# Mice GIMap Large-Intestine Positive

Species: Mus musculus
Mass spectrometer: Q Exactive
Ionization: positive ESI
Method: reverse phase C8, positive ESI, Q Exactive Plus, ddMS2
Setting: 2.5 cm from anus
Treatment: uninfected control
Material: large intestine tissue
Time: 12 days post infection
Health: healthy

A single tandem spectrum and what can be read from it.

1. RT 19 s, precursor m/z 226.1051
226.103	15 [C9H17NNaO4+ (precursor)]
208.024	6
184.013	8
167.081	3
167.032	100 [C6H8NaO4+ (loss of C3H9N)]
166.002	9
137.046	5
114.893	5
112.896	4
112.051	2
107.010	4 [C4H4NaO2+]
Assignment: Likely Acetylcarnitine, CC(=O)OC(CC(=O)O)C[N+](C)(C)C (C9H17NO4, [M+Na]+). (p = 0.72).
Candidates for C9H18NO4 [M+Na]+, with the chance of each: 72% Acetylcarnitine, CC(=O)OC(CC(=O)O)C[N+](C)(C)C; 28% other
